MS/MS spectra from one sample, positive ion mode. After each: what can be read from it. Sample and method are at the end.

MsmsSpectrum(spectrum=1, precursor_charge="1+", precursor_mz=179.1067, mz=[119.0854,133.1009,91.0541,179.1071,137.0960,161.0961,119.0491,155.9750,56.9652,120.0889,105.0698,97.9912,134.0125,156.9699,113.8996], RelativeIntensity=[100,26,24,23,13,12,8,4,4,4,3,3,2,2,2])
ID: Mass differences fit H2O to 161.0961, C2H2O to 137.0960, CH2O2 to 133.1009, C2H4O2 to 119.0854. C11H15O2+; most likely C11H14O2 as [M+H]+. No structure assigned. (p = 0.77). Retention 2.7 min.

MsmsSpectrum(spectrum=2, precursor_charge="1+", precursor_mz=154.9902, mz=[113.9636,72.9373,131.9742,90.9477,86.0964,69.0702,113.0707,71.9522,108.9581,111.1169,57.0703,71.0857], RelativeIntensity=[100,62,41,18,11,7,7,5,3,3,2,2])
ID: Reads as inorganic or metal-containing ion. (p = 0.80). Retention 2.7 min.

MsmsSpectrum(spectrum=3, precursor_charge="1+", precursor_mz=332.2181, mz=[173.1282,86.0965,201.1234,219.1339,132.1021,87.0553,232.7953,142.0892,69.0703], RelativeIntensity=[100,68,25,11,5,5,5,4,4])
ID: [M+H]+ of C15H29N3O5; a weak lead is Ser-Ile-Leu, CCC(C)C(NC(=O)C(N)CO)C(=O)NC(CC(C)C)C(=O)O or something close to it. Class: Carboxylic acids and derivatives. (p = 0.51). Retention 2.7 min.
Possible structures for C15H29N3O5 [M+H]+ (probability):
16% Ser-Ile-Ile, CCC(C)C(NC(=O)C(NC(=O)C(N)CO)C(C)CC)C(=O)O
10% Ser-Ile-Leu, CCC(C)C(NC(=O)C(N)CO)C(=O)NC(CC(C)C)C(=O)O
4% Ser-Leu-Leu, CC(C)CC(NC(=O)C(CC(C)C)NC(=O)C(N)CO)C(=O)O
4% Ser-Leu-Ile, CCC(C)C(NC(=O)C(CC(C)C)NC(=O)C(N)CO)C(=O)O
66% something else

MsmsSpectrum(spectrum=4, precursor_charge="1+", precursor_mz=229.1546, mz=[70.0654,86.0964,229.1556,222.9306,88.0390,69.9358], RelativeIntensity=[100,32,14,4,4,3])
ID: [M+H]+ of C11H20N2O3; a weak lead is Pro-ile, CCC(C)C(NC(=O)C1CCCN1)C(=O)O or something close to it. Class: Carboxylic acids and derivatives. (p = 0.52). Retention 2.7 min.
Possible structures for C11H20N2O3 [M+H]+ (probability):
35% Pro-ile, CCC(C)C(NC(=O)C1CCCN1)C(=O)O
65% something else

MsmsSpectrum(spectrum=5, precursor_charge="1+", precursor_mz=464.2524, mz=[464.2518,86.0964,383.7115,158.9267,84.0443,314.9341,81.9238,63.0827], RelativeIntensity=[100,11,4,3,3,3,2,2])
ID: The ion is C25H35N3NaO4+. Another ion of the same compound would help confirm this. Retention 2.8 min.

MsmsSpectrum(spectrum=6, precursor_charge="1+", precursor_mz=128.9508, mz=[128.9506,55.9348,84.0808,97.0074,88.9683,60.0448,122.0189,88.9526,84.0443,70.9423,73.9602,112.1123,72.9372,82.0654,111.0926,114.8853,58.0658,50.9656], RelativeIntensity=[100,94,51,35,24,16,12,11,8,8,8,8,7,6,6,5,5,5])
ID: Reads as inorganic or metal-containing ion. (p = 0.80). Retention 2.8 min.

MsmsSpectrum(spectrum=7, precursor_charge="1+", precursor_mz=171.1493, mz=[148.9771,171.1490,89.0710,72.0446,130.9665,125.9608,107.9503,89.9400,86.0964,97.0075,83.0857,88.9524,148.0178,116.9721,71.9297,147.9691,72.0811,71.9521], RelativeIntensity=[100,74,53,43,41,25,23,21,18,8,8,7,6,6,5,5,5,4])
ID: Tentative composition C9H19N2O+. Much of the strong signal is not assigned to this ion. Retention 2.9 min.

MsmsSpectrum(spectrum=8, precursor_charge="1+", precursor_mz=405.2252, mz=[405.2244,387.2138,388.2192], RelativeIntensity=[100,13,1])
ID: Mass differences fit H2O to 387.2138. C21H34NaO6+; most likely C21H34O6 as [M+Na]+. No structure assigned. This scan alone may not settle the call. (p = 0.90). Retention 3.0 min.
Possible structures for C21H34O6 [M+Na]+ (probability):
14% Sarcostin, CC(O)C1(O)CCC2(O)C3(O)CC=C4CC(O)CCC4(C)C3CC(O)C12C
3% CC(O)C1(O)CCC2(O)C3CC=C4CC(O)CCC4(C)C3C(O)C2(O)C1C
83% something else

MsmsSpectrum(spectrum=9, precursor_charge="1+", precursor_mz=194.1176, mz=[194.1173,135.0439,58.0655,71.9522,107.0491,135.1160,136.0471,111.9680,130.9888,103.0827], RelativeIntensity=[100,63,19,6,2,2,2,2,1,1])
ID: Mass differences fit C3H9N to 135.0439. [M]+ of C11H16NO2; best candidate, uncertain: (4-carboxyphenyl)methyl-trimethylazanium, C[N+](C)(C)Cc1ccc(C(=O)O)cc1. (p = 0.57). Retention 3.0 min.
Possible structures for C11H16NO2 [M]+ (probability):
57% (4-carboxyphenyl)methyl-trimethylazanium, C[N+](C)(C)Cc1ccc(C(=O)O)cc1
6% (3-carboxyphenyl)methyl-trimethylazanium, C[N+](C)(C)Cc1cccc(C(=O)O)c1
37% something else

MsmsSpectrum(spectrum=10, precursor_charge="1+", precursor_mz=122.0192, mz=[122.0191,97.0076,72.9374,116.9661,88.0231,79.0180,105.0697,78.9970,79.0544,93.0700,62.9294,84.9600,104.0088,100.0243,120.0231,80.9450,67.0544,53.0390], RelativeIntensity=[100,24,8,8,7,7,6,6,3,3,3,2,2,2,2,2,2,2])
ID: Unknown. Retention 3.0 min.

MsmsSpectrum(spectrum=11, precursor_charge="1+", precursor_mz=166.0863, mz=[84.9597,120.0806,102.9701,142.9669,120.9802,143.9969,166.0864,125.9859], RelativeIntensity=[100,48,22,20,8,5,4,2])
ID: Mass differences fit CH2O2 to 120.0806. The ion is C9H12NO2+. Much of the strong signal is not assigned to this ion. Retention 3.0 min.

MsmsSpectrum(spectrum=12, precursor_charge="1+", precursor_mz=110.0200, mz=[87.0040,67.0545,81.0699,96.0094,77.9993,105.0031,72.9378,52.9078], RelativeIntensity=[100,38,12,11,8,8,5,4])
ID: Reads as magnesium adduct ion (MgC2H4N3O+). This scan alone may not settle the call. (p = 0.90). Retention 3.0 min.

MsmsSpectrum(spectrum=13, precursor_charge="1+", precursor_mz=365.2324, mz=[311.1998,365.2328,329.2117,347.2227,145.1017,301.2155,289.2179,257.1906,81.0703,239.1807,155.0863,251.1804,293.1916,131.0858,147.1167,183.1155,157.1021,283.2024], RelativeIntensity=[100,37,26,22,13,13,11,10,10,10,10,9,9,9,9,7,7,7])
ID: Mass differences fit H2O to 347.2227, 2 H2O to 329.2117, CH2O2 + H2O to 301.2155. C21H33O5+; most likely C21H32O5 as [M+H]+. No structure assigned. (p = 0.82). Retention 3.0 min.
Possible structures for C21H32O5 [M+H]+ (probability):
27% 3a,11b,21-Trihydroxy-20-oxo-5b-pregnan-18-al, CC12CCC(O)CC1CCC1C2C(O)CC2(C=O)C(C(=O)CO)CCC12
16% Tetrahydrocortisone, CC12CCC(O)CC1CCC1C2C(=O)CC2(C)C1CCC2(O)C(=O)CO
5% Tetrahydroaldosterone, CC12CCC(O)CC1CCC1C2C2CC3(C(O)O2)C(C(=O)CO)CCC13
52% something else

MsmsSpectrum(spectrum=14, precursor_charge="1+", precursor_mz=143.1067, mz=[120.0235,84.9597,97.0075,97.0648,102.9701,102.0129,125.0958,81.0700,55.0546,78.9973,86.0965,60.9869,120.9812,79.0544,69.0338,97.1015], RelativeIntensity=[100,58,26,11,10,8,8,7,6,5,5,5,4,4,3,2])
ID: Mass differences fit C2H6O to 97.0648. Tentative composition C8H15O2+. Much of the strong signal is not assigned to this ion. Retention 3.1 min.

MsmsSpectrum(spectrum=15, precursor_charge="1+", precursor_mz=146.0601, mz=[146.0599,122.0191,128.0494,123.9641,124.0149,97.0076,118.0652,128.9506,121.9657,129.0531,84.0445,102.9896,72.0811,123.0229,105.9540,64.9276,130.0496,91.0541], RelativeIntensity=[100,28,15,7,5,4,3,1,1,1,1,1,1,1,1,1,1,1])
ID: Mass differences fit H2O to 128.0494, CO to 118.0652. The ion is C9H8NO+. Retention 3.2 min.

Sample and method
Species: Rattus
Mass spectrometer: Q Exactive
Preparation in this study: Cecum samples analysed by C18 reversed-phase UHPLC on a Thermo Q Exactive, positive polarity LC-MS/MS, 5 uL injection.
Material: cecum
Method: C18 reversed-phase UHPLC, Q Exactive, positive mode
Study: SEED - Rat Cecum
